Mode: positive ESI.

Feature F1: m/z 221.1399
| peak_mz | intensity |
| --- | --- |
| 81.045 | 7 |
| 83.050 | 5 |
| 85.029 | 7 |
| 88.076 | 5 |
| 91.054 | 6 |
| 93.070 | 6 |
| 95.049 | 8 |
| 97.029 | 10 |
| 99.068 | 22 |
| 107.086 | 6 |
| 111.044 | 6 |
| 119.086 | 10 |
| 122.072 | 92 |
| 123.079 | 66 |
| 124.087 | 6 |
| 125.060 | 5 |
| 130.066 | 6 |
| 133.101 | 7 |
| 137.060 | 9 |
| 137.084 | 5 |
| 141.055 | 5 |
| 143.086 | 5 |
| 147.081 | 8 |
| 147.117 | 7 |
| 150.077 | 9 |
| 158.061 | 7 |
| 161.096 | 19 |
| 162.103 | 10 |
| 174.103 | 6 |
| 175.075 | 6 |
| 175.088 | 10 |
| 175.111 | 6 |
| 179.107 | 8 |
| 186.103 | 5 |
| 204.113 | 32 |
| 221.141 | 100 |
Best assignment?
Ion formula C11H17N4O+; adduct and structure open. This scan alone may not settle the call. Confidence 0.97. Retention time: 52 s.
Assigned peaks: 221.141 = C11H17N4O+ precursor | 204.113 = C11H14N3O+ | 186.103 = C11H12N3+ | 175.088 = C10H11N2O+ | 174.103 = C10H12N3+ | 162.103 = C9H12N3+ | 130.066 = C9H8N+ | 124.087 = C6H10N3+ | 123.079 = C6H9N3+• | 122.072 = C6H8N3+ | 119.086 = C9H11+ | 107.086 = C8H11+ | 95.049 = C6H7O+ | 93.070 = C7H9+ | 91.054 = C7H7+ | 88.076 = C4H10NO+ | 83.050 = C5H7O+ | 81.045 = C4H5N2+

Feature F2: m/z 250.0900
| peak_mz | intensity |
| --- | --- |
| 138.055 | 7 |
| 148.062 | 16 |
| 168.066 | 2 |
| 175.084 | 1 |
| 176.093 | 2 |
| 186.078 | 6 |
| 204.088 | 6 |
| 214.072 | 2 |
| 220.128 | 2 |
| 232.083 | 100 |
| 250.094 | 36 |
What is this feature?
Low-mass fragments fit 138.055 C7H8NO2+. No confident formula. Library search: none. Retention time: 54 s.

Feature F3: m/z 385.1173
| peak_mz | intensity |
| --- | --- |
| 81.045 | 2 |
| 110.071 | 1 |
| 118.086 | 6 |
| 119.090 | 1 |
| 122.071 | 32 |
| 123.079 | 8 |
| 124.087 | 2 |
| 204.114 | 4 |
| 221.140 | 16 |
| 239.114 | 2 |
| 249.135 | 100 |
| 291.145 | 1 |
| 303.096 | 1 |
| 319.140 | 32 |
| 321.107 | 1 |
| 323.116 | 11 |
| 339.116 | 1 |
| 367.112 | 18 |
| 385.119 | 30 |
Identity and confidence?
Low-mass fragments fit 122.071 C6H8N3+, 118.086 C5H12NO2+. Formula candidates: C15H21N4O6S+, score 0.33. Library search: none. Retention time: 55 s.

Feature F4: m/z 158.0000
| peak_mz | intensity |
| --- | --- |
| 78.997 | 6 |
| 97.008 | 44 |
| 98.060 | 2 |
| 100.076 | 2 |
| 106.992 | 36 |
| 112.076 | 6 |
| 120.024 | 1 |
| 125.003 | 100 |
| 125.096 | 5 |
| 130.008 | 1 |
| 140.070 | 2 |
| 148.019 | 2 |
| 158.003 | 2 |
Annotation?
No confident formula. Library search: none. Retention time: 119 s.

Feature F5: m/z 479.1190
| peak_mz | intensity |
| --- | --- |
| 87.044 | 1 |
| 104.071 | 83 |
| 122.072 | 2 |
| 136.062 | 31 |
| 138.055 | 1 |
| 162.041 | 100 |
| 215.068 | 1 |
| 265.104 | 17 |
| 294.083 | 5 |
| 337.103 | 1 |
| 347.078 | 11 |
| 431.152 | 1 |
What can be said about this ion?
Precursor loses C5H8O4 to 347.078. Low-mass fragments fit 162.041 C6H4N5O+, 136.062 C5H6N5+, 104.071 C4H10NO2+. Possible markers: 136.062 (protonated adenine). No confident formula. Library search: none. Retention time: 143 s.

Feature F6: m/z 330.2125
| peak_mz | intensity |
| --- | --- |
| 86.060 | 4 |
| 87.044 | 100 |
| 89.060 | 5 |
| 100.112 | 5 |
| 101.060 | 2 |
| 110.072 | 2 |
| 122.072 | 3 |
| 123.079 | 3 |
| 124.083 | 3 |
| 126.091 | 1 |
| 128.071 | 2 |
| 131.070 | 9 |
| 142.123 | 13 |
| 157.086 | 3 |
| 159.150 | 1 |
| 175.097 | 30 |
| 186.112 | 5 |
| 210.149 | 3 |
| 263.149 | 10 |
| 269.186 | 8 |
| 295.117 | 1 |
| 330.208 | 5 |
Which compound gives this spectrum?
Tentative composition C13H32NO8+. Another ion of the same compound would help confirm this. Confidence 0.52. Retention time: 187 s.
Assigned peaks: 263.149 = C12H23O6+ | 175.097 = C8H15O4+ | 142.123 = C8H16NO+ | 131.070 = C6H11O3+ | 100.112 = C6H14N+ | 89.060 = C4H9O2+ | 87.044 = C4H7O2+

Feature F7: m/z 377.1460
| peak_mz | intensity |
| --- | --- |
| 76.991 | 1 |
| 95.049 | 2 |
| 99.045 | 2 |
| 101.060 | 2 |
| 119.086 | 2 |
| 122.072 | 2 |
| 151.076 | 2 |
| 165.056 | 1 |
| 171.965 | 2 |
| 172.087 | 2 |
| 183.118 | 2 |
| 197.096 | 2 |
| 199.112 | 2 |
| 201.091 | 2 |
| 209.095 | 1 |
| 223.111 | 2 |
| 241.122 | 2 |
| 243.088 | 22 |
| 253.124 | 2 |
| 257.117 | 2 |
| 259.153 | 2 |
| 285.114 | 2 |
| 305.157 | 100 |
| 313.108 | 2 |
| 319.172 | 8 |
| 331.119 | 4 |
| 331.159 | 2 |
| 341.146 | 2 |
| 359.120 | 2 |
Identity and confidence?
Ion formula C17H21N4O6+; adduct and structure open. Retention time: 225 s.

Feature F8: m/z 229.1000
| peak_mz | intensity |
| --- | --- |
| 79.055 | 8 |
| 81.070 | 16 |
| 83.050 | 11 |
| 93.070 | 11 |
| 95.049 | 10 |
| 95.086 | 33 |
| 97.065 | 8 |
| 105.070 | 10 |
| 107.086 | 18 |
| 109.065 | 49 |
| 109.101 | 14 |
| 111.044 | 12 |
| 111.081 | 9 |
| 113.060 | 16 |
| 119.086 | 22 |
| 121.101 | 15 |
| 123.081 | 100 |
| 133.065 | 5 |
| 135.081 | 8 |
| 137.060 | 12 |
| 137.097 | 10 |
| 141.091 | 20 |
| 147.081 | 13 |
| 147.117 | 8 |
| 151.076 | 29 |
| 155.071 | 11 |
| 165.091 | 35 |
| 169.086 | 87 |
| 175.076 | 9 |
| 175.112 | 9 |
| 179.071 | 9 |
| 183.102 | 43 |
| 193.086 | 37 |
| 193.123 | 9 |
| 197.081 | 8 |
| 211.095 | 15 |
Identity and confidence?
Low-mass fragments fit 147.117 C11H15+, 141.091 C8H13O2+, 137.097 C9H13O+, 135.081 C9H11O+, 123.081 C8H11O+, 121.101 C9H13+, 119.086 C9H11+, 113.060 C6H9O2+, 111.081 C7H11O+, 111.044 C6H7O2+, 109.101 C8H13+, 109.065 C7H9O+, 107.086 C8H11+, 105.070 C8H9+, 97.065 C6H9O+, 95.086 C7H11+, 95.049 C6H7O+, 93.070 C7H9+, 83.050 C5H7O+, 81.070 C6H9+, 79.055 C6H7+. No confident formula. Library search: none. Retention time: 234 s.

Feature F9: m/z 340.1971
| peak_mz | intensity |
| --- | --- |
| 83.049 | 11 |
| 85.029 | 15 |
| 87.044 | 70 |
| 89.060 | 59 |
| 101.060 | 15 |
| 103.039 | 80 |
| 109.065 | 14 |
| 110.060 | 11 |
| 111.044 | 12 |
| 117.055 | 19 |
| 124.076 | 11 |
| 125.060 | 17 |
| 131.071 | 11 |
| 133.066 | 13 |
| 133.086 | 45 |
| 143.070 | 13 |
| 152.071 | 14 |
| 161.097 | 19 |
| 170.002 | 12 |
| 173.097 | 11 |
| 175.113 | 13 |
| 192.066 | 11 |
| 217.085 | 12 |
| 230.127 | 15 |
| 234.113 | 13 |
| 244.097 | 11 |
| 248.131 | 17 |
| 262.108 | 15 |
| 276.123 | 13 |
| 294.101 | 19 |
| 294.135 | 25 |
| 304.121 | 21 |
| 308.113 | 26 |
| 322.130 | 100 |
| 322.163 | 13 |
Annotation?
Low-mass fragments fit 133.086 C6H13O3+, 131.071 C6H11O3+, 124.076 C7H10NO+, 117.055 C5H9O3+, 111.044 C6H7O2+, 110.060 C6H8NO+, 109.065 C7H9O+, 103.039 C4H7O3+, 101.060 C5H9O2+, 89.060 C4H9O2+, 87.044 C4H7O2+, 85.029 C4H5O2+, 83.049 C5H7O+. Possible markers: 133.086 (polyethylene glycol unit), 89.060 (polyethylene glycol unit). No confident formula. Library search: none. Retention time: 241 s.

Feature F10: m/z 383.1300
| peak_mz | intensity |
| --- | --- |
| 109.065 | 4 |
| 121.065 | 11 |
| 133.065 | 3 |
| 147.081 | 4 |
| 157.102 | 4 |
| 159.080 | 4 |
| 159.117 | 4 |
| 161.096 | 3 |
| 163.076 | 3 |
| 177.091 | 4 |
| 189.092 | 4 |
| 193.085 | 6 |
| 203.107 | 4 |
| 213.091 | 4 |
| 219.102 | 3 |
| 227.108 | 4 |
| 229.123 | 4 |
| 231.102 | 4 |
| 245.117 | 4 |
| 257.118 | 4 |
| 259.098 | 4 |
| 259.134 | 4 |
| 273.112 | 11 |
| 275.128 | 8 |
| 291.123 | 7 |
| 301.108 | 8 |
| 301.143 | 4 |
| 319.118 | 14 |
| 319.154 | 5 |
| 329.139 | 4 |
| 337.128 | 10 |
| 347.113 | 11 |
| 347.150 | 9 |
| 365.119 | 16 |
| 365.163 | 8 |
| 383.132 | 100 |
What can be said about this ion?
Precursor loses H2O to 365.119. Low-mass fragments fit 159.117 C12H15+, 157.102 C12H13+, 121.065 C8H9O+, 109.065 C7H9O+. No confident formula. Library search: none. Retention time: 259 s.

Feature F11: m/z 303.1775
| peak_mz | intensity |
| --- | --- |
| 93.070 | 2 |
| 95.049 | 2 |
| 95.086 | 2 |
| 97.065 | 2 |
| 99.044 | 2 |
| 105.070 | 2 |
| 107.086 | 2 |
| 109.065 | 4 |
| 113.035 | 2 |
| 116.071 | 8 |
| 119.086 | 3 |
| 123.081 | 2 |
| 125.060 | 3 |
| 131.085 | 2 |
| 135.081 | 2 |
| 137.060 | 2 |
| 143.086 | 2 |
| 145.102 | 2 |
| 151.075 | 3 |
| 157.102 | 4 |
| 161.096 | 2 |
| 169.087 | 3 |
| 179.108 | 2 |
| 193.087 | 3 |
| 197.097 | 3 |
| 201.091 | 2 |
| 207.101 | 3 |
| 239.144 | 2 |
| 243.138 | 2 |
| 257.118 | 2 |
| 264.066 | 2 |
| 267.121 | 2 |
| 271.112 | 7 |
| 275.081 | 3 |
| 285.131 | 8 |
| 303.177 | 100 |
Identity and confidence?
Ion formula C13H28NaO6+; adduct and structure open. Another ion of the same compound would help confirm this. Retention time: 261 s.

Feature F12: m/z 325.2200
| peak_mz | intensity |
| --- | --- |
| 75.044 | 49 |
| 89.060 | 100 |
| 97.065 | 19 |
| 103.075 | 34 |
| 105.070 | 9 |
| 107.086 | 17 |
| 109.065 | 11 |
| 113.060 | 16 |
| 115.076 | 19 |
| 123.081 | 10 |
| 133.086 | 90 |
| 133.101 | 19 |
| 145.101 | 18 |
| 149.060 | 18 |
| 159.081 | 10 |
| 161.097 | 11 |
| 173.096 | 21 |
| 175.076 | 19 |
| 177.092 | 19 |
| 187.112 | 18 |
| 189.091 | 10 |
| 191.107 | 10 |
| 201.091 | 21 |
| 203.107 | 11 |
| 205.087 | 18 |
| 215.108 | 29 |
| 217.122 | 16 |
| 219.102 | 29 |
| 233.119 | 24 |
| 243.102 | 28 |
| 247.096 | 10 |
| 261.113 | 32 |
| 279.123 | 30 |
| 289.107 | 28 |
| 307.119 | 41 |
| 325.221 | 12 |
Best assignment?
Low-mass fragments fit 133.101 C10H13+, 123.081 C8H11O+, 115.076 C6H11O2+, 113.060 C6H9O2+, 109.065 C7H9O+, 107.086 C8H11+, 105.070 C8H9+, 97.065 C6H9O+, 89.060 C4H9O2+, 75.044 C3H7O2+. Possible markers: 89.060 (polyethylene glycol unit). No confident formula. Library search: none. Retention time: 265 s.

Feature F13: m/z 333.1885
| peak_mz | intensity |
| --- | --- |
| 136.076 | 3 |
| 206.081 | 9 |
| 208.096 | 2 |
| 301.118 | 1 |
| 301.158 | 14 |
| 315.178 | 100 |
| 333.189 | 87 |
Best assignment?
Ion C14H30NaO7+, likely [M+Na]+ of C14H30O7; structure open. Class: Organooxygen compounds. Another ion of the same compound would help confirm this. Confidence 0.86. Retention time: 271 s.
Assigned peaks: 333.189 = C14H30NaO7+ precursor | 315.178 = C14H28NaO6+

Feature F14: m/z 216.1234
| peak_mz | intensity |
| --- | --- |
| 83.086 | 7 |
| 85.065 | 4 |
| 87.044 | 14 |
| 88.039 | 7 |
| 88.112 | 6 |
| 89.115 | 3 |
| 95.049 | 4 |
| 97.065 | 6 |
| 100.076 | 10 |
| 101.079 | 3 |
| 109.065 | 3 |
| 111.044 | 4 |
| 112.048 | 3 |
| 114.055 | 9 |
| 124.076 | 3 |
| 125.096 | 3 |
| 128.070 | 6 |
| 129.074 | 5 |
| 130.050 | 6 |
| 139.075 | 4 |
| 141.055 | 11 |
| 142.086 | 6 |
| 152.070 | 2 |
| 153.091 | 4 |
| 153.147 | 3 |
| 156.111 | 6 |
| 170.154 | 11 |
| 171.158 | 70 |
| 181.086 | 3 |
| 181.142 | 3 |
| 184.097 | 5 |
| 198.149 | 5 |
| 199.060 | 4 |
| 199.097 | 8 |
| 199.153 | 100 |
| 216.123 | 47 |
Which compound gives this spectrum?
Ion formula C10H18NO4+; adduct and structure open. Another ion of the same compound would help confirm this. Much of the strong signal is not assigned to this ion. Retention time: 284 s.

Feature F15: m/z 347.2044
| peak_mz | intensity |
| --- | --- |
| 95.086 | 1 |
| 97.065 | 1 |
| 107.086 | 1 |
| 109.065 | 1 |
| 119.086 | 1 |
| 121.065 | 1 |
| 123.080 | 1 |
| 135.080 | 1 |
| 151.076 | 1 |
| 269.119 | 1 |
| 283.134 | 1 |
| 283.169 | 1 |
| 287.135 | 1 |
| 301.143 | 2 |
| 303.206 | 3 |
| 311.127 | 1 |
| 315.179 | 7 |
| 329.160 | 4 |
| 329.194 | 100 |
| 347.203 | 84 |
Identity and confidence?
Precursor loses H2O to 329.194. Formula candidates: C21H31O2S+, score 0.74. If C21H31O2S+: fragments: 329.194 C21H29OS+, 315.179 C20H27OS+. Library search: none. Retention time: 311 s.

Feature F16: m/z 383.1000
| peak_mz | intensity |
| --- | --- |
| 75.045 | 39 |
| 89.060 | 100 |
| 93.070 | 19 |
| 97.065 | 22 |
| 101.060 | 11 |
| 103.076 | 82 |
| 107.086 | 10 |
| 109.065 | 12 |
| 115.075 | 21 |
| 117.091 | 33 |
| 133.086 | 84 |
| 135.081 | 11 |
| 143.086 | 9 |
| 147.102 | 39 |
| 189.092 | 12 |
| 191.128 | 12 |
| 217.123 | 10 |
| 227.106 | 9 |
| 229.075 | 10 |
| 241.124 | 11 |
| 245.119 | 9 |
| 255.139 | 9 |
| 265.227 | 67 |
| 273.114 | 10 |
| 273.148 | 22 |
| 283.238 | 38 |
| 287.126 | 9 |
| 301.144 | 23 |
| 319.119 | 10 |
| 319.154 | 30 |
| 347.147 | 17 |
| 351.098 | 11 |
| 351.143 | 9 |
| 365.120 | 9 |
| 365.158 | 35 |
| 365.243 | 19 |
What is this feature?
Low-mass fragments fit 147.102 C7H15O3+, 135.081 C9H11O+, 133.086 C6H13O3+, 117.091 C6H13O2+, 115.075 C6H11O2+, 109.065 C7H9O+, 107.086 C8H11+, 103.076 C5H11O2+, 101.060 C5H9O2+, 97.065 C6H9O+, 93.070 C7H9+, 89.060 C4H9O2+, 75.045 C3H7O2+. Possible markers: 133.086 (polyethylene glycol unit), 89.060 (polyethylene glycol unit). No confident formula. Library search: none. Retention time: 317 s.

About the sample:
Source: Pseudo-nitzschia delicatissima
Instrument: Q-Exactive
Study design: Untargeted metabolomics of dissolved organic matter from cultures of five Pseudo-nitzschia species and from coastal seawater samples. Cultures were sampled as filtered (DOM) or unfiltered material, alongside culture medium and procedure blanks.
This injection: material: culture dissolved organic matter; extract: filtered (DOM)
Dataset: Pseudonitzschia Metabolomes
Tags: Pseudonitzschia, DOM, Non-targted metabolomics
